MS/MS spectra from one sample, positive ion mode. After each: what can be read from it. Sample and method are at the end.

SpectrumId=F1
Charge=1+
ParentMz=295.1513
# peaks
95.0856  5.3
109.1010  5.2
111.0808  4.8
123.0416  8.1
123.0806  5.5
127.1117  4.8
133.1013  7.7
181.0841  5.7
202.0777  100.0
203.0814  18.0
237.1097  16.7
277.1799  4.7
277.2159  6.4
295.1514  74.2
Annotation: The ion is C14H24NaO5+. This ion alone may not settle the call. RT 7.9 min.

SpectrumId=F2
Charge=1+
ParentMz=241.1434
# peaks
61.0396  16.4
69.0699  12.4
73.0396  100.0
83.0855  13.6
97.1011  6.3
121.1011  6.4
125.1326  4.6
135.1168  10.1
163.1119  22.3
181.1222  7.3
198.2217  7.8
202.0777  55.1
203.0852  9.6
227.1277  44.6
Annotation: The ion is C13H21O4+. A better scan would help confirm this. RT 8.0 min.

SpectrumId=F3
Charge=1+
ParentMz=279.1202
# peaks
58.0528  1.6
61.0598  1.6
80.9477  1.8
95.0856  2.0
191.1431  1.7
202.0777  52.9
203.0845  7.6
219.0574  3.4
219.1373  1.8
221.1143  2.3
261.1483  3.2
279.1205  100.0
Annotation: The ion is C13H20NaO5+. This ion alone may not settle the call. RT 7.8 min.

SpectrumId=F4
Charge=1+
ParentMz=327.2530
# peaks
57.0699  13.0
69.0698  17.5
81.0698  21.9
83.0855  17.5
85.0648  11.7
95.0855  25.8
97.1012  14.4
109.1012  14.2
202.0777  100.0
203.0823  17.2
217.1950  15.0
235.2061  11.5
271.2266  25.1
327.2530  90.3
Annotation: C19H35O4+; most likely C19H34O4 as [M+H]+. No structure assigned. Estimated probability 0.80. RT 7.9 min.
Peak assignments: 327.2530 C19H35O4+ (precursor); 271.2266 C16H31O3+ (loss of C3H4O); 235.2061 C16H27O+ (loss of C3H8O3); 217.1950 C16H25+; 109.1012 C8H13+; 97.1012 C7H13+; 95.0855 C7H11+; 85.0648 C5H9O+; 83.0855 C6H11+; 81.0698 C6H9+; 69.0698 C5H9+; 57.0699 C4H9+

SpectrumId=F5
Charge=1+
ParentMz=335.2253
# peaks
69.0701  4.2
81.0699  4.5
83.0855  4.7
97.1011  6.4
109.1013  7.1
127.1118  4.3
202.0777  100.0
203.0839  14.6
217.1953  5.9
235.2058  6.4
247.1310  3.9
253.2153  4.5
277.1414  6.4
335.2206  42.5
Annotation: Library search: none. No formula scored well. By mass alone: 109.1013 C8H13+, 97.1011 C7H13+. RT 7.9 min.

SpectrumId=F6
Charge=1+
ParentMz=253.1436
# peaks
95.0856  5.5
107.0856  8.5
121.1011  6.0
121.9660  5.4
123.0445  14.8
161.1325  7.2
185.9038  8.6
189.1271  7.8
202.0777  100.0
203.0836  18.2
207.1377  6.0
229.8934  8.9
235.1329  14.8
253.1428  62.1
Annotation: C14H21O4+; most likely C14H20O4 as [M+H]+. No structure assigned. Much of the strong signal is not assigned to this ion. RT 8.0 min.

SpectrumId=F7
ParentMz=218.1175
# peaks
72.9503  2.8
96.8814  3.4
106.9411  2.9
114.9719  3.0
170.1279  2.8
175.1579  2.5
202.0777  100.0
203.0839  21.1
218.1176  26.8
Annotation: Best ion formula, uncertain: C13H16NO2+. This ion alone may not settle the call. Much of the strong signal is not assigned to this ion. RT 7.7 min.

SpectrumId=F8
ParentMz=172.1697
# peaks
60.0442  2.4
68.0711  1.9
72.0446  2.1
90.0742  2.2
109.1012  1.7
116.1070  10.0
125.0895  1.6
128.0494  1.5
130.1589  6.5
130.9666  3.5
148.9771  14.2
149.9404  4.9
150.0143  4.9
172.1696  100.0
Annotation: The ion is C10H22NO+. RT 7.9 min.

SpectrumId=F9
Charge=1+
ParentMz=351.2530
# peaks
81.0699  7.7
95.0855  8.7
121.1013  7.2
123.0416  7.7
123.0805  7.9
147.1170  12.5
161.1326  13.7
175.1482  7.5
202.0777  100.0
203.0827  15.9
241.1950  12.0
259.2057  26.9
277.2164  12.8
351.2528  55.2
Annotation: Best ion formula, uncertain: C21H35O4+. RT 8.0 min.

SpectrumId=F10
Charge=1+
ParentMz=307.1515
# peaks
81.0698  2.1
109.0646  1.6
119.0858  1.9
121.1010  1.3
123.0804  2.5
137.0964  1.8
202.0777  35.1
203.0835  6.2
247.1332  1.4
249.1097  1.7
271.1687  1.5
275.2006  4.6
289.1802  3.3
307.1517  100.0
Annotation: Best ion formula, uncertain: C15H24NaO5+. RT 8.0 min.

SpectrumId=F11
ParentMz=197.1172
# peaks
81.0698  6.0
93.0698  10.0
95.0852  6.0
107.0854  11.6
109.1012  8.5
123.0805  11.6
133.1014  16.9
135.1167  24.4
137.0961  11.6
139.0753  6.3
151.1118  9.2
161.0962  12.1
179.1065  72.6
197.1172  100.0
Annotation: [M+H]+ of C11H16O3; best candidate, uncertain: Loliolide, CC1(C)CC(O)CC2(C)OC(=O)C=C12. Likely class: Benzofurans. Estimated probability 0.62. RT 7.6 min.
Chance of each structure for C11H16O3 [M+H]+: Loliolide, CC1(C)CC(O)CC2(C)OC(=O)C=C12: 62%; none of these: 38%
Peak assignments: 197.1172 C11H17O3+ (precursor); 179.1065 C11H15O2+ (loss of H2O); 161.0962 C11H13O+ (loss of 2 H2O); 151.1118 C10H15O+ (loss of CH2O2); 139.0753 C8H11O2+ (loss of C3H6O); 137.0961 C9H13O+ (loss of C2H4O2); 135.1167 C10H15+ (loss of CH2O3); 133.1014 C10H13+ (loss of CH2O2 + H2O); 123.0805 C8H11O+ (loss of C3H6O2); 109.1012 C8H13+ (loss of C3H4O3); 107.0854 C8H11+ (loss of C3H6O3); 95.0852 C7H11+; 93.0698 C7H9+; 81.0698 C6H9+

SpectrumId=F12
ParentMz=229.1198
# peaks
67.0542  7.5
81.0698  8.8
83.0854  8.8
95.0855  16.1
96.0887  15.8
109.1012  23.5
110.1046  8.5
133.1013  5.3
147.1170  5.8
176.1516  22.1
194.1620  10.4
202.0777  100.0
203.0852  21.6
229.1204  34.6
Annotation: The ion is C13H18NaO2+. This ion alone may not settle the call. Much of the strong signal is not assigned to this ion. RT 7.8 min.

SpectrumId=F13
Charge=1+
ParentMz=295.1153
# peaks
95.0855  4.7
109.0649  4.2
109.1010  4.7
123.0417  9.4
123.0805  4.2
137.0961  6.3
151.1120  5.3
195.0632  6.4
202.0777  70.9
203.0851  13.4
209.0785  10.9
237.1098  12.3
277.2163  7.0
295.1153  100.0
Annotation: The ion is C13H20NaO6+. This ion alone may not settle the call. RT 8.1 min.

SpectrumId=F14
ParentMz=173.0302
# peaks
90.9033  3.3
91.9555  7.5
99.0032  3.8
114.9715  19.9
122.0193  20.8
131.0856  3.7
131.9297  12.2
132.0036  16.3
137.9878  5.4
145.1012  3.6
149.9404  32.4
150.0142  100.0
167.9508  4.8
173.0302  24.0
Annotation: Likely inorganic or metal-containing ion. Estimated probability 0.80. RT 7.7 min.

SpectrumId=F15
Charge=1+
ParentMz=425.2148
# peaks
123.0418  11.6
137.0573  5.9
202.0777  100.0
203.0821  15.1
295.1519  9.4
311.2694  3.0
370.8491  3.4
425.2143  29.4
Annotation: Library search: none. Tentative formulas, best first: C20H34NaO8+ 0.38. RT 8.2 min.

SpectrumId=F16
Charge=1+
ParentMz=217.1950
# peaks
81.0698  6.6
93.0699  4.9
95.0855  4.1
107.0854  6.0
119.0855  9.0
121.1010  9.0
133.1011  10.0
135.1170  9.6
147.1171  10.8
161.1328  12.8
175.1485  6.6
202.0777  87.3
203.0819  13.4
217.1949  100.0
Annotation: Best ion formula, uncertain: C16H25+. RT 8.1 min.

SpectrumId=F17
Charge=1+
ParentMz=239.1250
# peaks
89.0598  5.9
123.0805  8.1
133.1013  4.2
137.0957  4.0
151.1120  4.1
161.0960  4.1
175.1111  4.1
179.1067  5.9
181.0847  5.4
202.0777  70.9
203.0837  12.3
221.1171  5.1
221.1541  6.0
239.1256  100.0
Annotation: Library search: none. No formula scored well. By mass alone: 89.0598 C4H9O2+. RT 8.1 min.

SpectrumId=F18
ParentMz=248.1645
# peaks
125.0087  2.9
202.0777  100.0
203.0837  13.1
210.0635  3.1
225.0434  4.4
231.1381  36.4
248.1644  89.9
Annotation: Best ion formula, uncertain: C15H22NO2+. RT 7.9 min.

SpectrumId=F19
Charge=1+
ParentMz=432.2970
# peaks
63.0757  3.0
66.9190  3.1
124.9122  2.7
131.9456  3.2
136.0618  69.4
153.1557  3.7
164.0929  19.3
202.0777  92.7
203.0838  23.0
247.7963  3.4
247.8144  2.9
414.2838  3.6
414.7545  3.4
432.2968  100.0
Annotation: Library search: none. Tentative formulas, best first: C23H38N5O3+ 0.24. By mass alone: 164.0929 C7H10N5+, 136.0618 C5H6N5+. Possible markers: 136.0618 (protonated adenine). RT 8.0 min.

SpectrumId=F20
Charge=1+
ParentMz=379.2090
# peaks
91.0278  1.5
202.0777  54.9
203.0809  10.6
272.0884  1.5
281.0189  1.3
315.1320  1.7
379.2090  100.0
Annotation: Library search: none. No formula scored well. RT 7.8 min.

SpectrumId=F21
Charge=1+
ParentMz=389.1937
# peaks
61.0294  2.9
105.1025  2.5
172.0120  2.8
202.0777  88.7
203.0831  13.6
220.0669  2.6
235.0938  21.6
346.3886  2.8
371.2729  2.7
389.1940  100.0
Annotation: C20H30NaO6+; most likely C20H30O6 as [M+Na]+. No structure assigned. Estimated probability 0.74. RT 7.9 min.
Peak assignments: 389.1940 C20H30NaO6+ (precursor); 235.0938 C11H16NaO4+

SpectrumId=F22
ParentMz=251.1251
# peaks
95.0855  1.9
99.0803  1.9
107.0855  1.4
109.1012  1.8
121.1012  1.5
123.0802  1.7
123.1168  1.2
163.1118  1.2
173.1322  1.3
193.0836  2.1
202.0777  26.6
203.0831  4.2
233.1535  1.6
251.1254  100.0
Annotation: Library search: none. No formula scored well. By mass alone: 123.0802 C8H11O+, 121.1012 C9H13+, 109.1012 C8H13+, 107.0855 C8H11+, 99.0803 C6H11O+, 95.0855 C7H11+. RT 8.0 min.

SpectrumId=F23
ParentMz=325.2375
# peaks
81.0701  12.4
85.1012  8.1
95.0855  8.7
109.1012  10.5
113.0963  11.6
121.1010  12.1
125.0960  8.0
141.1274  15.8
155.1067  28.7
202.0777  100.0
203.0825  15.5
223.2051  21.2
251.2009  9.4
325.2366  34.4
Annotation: Best ion formula, uncertain: C19H33O4+. RT 7.8 min.

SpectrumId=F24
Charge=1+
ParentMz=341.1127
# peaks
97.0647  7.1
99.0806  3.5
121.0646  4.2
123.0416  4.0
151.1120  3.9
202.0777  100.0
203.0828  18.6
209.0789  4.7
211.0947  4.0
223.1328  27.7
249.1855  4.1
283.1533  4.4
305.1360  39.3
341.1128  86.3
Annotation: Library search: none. No formula scored well. Precursor loses HCl to 305.1360. By mass alone: 97.0647 C6H9O+. RT 8.0 min.

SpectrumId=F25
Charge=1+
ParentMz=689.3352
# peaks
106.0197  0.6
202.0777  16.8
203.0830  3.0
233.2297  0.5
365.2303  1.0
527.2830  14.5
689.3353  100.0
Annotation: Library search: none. Tentative formulas, best first: C31H54NaO15+ 0.34. Precursor loses C6H10O5 to 527.2830. RT 7.7 min.

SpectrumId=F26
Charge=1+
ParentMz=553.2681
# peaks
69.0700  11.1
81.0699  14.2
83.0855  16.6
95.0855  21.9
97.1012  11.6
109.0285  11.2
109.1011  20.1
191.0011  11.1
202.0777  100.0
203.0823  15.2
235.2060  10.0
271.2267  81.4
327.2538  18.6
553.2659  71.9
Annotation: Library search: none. Tentative formulas, best first: C23H39F2N4O9+ 0.89; C25H45O11S+ 0.10. If right, neutral C23H38F2N4O9, [M+H]+. Under C23H39F2N4O9+: assigned ions: 271.2267 C16H31O3+, 191.0011 C4HF2N4O3+, 109.1011 C8H13+, 109.0285 C6H5O2+, 97.1012 C7H13+, 95.0855 C7H11+, 83.0855 C6H11+, 81.0699 C6H9+, 69.0700 C5H9+. RT 7.8 min.

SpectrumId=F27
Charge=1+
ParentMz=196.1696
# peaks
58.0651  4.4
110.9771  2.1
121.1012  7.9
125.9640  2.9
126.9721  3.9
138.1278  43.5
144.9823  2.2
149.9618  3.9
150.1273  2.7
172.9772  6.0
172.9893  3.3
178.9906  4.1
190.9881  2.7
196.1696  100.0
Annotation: Best ion formula, uncertain: C12H22NO+. Estimated probability 0.82. RT 7.8 min.
Peak assignments: 196.1696 C12H22NO+ (precursor); 150.1273 C10H16N+ (loss of C2H6O); 138.1278 C9H16N+ (loss of C3H6O); 121.1012 C9H13+ (loss of C3H9NO); 58.0651 C3H8N+

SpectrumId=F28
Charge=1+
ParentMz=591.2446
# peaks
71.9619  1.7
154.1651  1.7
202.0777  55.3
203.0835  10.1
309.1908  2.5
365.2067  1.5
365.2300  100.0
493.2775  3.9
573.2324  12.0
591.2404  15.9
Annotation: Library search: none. Tentative formulas, best first: C25H44NaO12S+ 0.09. RT 7.9 min.

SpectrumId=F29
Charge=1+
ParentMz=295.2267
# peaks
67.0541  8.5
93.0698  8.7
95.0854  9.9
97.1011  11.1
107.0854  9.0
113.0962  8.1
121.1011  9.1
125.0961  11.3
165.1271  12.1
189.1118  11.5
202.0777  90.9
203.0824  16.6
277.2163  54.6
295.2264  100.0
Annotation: C18H31O3+; most likely C18H30O3 as [M+H]+. No structure assigned. RT 7.6 min.

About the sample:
Listed for the study as a whole: Synechococcus, environmental samples
Mass spectrometer: Orbitrap Exploris 480
Method: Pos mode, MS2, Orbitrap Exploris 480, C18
Material: algal extract only
Data set: DOM Interlab Ring Trial LCMS - Lab 26
